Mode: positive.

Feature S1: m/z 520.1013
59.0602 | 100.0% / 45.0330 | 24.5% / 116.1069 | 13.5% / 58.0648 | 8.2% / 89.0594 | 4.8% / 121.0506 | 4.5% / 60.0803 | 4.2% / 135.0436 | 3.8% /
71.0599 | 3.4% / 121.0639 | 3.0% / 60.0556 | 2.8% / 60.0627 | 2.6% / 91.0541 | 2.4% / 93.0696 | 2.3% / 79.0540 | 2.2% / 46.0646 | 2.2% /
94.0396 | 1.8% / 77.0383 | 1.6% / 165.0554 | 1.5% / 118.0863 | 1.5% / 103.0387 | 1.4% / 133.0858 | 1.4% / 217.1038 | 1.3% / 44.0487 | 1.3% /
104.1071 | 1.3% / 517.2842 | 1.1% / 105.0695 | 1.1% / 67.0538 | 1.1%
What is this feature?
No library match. Tentative formulas, best first: C20H16F2N7O8+ 0.50; C23H15FN7O7+ 0.50. Low-mass fragments fit 116.1069 C6H14NO+, 59.0602 C2H7N2+, 58.0648 C3H8N+. RT = 5.4 min

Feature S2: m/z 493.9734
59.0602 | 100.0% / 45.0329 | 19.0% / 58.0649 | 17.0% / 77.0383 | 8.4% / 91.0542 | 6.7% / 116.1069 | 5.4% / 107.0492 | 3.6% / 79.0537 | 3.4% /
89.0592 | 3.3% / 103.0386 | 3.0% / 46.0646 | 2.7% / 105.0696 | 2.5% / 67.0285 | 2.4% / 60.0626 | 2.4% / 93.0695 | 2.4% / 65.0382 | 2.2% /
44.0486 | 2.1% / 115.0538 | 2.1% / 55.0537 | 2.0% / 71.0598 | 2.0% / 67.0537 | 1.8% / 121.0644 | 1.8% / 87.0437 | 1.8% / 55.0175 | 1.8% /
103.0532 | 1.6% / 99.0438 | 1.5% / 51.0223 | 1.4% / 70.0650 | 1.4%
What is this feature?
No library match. No confident formula. Low-mass fragments fit 116.1069 C6H14NO+, 91.0542 C7H7+, 77.0383 C6H5+, 59.0602 C2H7N2+, 58.0649 C3H8N+. RT = 5.4 min

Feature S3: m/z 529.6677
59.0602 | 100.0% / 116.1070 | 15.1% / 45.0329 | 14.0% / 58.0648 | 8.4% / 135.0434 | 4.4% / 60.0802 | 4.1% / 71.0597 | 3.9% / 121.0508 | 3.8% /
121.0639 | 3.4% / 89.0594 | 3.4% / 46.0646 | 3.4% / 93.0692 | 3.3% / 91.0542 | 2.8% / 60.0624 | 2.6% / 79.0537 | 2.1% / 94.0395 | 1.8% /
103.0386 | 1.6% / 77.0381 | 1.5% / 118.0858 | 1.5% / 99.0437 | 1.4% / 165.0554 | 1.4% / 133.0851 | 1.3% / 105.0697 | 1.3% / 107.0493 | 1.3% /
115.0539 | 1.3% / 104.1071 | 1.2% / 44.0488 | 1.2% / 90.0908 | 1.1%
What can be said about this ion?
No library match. No confident formula. Low-mass fragments fit 116.1070 C6H14NO+, 59.0602 C2H7N2+, 58.0648 C3H8N+. RT = 5.4 min

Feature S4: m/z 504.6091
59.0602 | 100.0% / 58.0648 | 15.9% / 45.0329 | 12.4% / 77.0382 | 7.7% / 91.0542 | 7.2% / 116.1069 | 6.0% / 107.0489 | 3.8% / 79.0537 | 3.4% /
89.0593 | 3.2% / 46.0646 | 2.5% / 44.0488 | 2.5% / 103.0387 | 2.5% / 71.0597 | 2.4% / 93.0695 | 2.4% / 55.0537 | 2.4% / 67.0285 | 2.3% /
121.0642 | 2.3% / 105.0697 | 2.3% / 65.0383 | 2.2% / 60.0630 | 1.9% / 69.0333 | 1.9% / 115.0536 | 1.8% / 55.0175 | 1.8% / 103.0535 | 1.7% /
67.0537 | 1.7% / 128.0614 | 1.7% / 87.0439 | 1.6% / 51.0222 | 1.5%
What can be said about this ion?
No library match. No confident formula. Low-mass fragments fit 116.1069 C6H14NO+, 91.0542 C7H7+, 77.0382 C6H5+, 59.0602 C2H7N2+, 58.0648 C3H8N+. RT = 5.4 min

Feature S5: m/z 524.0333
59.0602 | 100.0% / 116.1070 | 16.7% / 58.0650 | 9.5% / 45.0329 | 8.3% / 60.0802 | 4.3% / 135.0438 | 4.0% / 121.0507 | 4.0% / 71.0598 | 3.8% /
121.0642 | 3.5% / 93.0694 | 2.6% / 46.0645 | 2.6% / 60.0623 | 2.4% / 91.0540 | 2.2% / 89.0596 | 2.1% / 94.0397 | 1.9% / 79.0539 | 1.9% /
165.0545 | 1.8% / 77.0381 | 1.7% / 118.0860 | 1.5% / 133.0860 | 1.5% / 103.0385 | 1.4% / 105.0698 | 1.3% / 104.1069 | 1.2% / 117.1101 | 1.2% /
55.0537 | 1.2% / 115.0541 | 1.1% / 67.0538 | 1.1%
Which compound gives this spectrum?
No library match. No confident formula. Low-mass fragments fit 116.1070 C6H14NO+, 59.0602 C2H7N2+, 58.0650 C3H8N+. RT = 5.4 min

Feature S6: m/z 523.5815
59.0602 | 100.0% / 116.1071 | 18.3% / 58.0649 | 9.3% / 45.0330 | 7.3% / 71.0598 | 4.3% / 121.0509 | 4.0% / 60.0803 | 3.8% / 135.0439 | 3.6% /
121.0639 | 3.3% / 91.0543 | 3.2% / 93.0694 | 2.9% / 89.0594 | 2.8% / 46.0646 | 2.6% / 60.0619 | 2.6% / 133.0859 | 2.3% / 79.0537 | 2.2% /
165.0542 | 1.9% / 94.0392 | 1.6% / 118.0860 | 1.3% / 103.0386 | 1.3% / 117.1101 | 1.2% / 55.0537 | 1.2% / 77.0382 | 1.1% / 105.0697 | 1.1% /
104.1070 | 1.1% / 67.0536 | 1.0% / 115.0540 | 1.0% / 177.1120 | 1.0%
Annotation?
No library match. No confident formula. Low-mass fragments fit 116.1071 C6H14NO+, 59.0602 C2H7N2+, 58.0649 C3H8N+. RT = 5.4 min

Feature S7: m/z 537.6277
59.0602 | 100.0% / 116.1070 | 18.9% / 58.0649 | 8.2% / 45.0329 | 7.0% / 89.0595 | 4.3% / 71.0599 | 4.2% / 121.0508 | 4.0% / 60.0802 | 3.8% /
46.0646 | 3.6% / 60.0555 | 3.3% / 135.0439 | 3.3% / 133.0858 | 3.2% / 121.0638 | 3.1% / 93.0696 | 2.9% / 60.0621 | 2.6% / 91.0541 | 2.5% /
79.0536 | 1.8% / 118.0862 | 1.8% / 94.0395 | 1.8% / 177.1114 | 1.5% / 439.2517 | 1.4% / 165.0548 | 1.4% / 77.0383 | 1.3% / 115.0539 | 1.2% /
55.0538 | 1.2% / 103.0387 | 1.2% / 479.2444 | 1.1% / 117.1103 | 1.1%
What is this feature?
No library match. No confident formula. Low-mass fragments fit 116.1070 C6H14NO+, 59.0602 C2H7N2+, 58.0649 C3H8N+. RT = 5.4 min

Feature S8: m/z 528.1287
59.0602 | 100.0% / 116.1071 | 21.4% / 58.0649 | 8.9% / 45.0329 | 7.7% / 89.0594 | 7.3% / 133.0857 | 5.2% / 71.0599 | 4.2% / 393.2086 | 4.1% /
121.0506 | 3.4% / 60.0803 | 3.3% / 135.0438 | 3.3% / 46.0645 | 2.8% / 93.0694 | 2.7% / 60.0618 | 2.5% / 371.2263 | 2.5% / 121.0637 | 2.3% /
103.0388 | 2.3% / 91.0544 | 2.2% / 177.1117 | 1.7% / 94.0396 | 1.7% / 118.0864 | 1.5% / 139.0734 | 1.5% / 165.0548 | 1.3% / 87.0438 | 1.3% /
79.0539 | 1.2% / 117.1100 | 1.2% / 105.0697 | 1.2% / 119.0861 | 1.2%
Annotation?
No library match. No confident formula. Low-mass fragments fit 116.1071 C6H14NO+, 89.0594 C4H9O2+, 59.0602 C2H7N2+, 58.0649 C3H8N+. RT = 5.4 min

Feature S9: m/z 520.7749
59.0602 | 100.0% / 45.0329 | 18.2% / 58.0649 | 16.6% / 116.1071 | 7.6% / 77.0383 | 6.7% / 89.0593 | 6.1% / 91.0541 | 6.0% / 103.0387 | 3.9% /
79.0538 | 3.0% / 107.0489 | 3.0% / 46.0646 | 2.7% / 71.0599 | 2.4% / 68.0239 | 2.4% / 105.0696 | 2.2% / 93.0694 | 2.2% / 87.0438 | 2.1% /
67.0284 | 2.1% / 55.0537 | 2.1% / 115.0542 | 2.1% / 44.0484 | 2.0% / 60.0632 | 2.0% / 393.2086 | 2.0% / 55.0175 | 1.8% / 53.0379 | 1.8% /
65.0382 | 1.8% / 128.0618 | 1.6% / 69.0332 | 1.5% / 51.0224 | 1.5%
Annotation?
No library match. No confident formula. Low-mass fragments fit 116.1071 C6H14NO+, 91.0541 C7H7+, 89.0593 C4H9O2+, 77.0383 C6H5+, 59.0602 C2H7N2+, 58.0649 C3H8N+. RT = 5.4 min

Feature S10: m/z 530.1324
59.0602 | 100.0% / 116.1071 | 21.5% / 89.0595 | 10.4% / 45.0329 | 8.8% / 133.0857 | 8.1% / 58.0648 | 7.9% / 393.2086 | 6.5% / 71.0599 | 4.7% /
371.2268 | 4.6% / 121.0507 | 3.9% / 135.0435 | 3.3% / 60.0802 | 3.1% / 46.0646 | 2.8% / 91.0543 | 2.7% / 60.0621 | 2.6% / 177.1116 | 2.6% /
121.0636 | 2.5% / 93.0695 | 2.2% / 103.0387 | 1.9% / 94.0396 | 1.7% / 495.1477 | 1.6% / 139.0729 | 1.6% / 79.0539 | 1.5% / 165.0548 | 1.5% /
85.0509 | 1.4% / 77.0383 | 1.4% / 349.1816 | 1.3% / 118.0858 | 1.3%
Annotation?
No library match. No confident formula. Low-mass fragments fit 116.1071 C6H14NO+, 89.0595 C4H9O2+, 59.0602 C2H7N2+, 58.0648 C3H8N+. RT = 5.5 min

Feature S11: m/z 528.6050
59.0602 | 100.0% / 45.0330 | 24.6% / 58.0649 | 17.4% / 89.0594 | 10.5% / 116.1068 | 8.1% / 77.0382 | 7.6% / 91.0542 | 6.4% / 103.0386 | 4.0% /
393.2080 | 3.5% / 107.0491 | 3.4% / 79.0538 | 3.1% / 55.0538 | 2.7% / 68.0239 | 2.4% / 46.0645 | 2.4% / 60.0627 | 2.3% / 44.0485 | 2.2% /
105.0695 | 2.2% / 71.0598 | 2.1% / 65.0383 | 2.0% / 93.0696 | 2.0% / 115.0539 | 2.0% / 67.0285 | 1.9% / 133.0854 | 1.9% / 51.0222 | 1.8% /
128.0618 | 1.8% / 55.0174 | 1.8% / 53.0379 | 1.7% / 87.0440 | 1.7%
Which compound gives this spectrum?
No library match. No confident formula. Low-mass fragments fit 116.1068 C6H14NO+, 91.0542 C7H7+, 89.0594 C4H9O2+, 77.0382 C6H5+, 59.0602 C2H7N2+, 58.0649 C3H8N+. RT = 5.5 min

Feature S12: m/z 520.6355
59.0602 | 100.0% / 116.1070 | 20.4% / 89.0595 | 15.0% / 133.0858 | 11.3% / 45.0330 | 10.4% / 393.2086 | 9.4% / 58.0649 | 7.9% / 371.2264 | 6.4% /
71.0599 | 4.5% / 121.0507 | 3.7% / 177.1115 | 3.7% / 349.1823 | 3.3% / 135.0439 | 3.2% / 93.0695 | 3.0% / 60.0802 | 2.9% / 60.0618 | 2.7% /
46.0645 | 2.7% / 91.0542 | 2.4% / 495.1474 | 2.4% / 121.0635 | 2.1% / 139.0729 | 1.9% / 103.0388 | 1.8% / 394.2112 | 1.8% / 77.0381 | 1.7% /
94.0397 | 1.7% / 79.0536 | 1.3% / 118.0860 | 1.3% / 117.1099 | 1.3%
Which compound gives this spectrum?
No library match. No confident formula. Low-mass fragments fit 116.1070 C6H14NO+, 89.0595 C4H9O2+, 59.0602 C2H7N2+, 58.0649 C3H8N+. Commonly read as 89.0595 (polyethylene glycol unit), though other structures fit. RT = 5.5 min

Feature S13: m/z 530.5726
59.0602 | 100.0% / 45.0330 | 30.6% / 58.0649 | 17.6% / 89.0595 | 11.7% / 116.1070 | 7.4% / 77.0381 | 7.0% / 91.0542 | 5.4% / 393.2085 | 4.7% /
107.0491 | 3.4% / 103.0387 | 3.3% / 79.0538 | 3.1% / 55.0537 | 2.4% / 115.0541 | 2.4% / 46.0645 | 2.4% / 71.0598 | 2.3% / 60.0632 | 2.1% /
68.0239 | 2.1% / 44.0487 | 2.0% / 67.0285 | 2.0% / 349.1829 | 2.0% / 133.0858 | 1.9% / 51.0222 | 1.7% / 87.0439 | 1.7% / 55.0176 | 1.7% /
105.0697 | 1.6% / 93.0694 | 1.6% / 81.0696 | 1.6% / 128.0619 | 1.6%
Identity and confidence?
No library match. No confident formula. Low-mass fragments fit 116.1070 C6H14NO+, 91.0542 C7H7+, 89.0595 C4H9O2+, 59.0602 C2H7N2+, 58.0649 C3H8N+. RT = 5.5 min

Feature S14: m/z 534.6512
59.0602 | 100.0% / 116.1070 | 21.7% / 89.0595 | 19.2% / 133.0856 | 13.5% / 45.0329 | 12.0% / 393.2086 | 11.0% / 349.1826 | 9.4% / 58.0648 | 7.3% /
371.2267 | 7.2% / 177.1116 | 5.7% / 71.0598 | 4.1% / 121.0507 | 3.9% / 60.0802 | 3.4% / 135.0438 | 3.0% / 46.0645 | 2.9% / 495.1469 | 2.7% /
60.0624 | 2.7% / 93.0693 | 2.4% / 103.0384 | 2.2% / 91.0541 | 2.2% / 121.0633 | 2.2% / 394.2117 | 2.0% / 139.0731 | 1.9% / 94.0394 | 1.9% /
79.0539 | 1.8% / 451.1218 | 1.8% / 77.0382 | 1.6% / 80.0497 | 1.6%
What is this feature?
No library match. No confident formula. Low-mass fragments fit 116.1070 C6H14NO+, 89.0595 C4H9O2+, 59.0602 C2H7N2+, 58.0648 C3H8N+. Commonly read as 89.0595 (polyethylene glycol unit), though other structures fit. RT = 5.5 min

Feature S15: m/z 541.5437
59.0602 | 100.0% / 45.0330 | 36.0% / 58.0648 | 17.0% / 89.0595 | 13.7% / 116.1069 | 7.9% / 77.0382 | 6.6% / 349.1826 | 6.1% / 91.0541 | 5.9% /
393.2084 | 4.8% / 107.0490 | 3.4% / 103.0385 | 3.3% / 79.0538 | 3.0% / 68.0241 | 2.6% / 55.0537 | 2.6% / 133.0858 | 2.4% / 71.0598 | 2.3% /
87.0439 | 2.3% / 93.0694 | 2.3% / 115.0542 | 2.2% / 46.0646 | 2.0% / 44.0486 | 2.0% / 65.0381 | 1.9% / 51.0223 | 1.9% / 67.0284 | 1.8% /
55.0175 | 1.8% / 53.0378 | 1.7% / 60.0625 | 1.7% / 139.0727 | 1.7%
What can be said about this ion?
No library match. No confident formula. Low-mass fragments fit 116.1069 C6H14NO+, 91.0541 C7H7+, 89.0595 C4H9O2+, 77.0382 C6H5+, 59.0602 C2H7N2+, 58.0648 C3H8N+. RT = 5.5 min

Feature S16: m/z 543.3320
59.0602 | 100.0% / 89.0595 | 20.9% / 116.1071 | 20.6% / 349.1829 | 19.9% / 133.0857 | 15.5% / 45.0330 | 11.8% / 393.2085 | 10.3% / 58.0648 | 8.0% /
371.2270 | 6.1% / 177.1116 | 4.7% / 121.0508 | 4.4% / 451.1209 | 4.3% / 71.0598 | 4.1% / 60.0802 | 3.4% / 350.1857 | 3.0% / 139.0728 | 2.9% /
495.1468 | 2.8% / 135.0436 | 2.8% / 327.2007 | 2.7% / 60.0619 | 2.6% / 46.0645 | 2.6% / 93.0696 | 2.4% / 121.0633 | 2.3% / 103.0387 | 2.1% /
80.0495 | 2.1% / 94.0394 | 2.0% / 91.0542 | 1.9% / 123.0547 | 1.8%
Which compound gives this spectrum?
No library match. No confident formula. Low-mass fragments fit 116.1071 C6H14NO+, 89.0595 C4H9O2+, 59.0602 C2H7N2+, 58.0648 C3H8N+. Commonly read as 89.0595 (polyethylene glycol unit), though other structures fit. RT = 5.5 min

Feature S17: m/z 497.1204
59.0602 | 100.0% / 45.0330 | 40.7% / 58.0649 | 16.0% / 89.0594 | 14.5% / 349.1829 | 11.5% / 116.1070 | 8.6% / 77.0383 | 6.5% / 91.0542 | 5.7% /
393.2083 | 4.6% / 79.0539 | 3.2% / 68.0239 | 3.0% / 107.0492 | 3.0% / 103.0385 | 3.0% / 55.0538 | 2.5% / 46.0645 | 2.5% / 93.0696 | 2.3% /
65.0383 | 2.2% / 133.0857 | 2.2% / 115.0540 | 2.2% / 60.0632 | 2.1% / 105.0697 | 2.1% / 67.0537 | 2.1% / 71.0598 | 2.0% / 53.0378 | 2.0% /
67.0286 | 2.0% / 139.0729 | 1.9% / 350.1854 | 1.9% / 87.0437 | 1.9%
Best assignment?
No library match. No confident formula. Low-mass fragments fit 116.1070 C6H14NO+, 91.0542 C7H7+, 89.0594 C4H9O2+, 77.0383 C6H5+, 59.0602 C2H7N2+, 58.0649 C3H8N+. RT = 5.5 min

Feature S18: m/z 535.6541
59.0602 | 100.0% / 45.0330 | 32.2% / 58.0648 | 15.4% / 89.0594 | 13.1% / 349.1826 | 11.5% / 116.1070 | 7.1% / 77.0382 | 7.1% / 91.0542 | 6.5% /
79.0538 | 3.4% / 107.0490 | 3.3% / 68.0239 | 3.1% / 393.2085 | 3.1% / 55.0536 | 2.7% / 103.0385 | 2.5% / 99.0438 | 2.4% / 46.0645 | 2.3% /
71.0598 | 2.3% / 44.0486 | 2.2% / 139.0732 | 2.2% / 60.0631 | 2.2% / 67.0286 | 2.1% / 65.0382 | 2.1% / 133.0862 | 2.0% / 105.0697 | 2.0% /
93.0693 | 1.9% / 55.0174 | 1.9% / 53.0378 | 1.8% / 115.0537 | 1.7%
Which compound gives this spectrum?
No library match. No confident formula. Low-mass fragments fit 116.1070 C6H14NO+, 91.0542 C7H7+, 89.0594 C4H9O2+, 77.0382 C6H5+, 59.0602 C2H7N2+, 58.0648 C3H8N+. RT = 5.5 min

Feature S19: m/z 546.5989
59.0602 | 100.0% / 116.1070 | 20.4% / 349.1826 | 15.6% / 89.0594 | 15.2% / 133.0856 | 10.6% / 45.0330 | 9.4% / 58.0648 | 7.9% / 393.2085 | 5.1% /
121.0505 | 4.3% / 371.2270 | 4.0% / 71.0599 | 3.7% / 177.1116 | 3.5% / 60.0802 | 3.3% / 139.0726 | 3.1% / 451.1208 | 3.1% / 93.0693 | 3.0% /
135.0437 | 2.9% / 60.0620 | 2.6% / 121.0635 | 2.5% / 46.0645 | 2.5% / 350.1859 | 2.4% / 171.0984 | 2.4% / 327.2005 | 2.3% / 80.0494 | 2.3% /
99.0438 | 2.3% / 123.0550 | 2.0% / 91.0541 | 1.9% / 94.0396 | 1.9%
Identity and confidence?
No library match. No confident formula. Low-mass fragments fit 116.1070 C6H14NO+, 89.0594 C4H9O2+, 59.0602 C2H7N2+, 58.0648 C3H8N+. Commonly read as 89.0594 (polyethylene glycol unit), though other structures fit. RT = 5.5 min

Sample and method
Species named by the depositors: Water
Study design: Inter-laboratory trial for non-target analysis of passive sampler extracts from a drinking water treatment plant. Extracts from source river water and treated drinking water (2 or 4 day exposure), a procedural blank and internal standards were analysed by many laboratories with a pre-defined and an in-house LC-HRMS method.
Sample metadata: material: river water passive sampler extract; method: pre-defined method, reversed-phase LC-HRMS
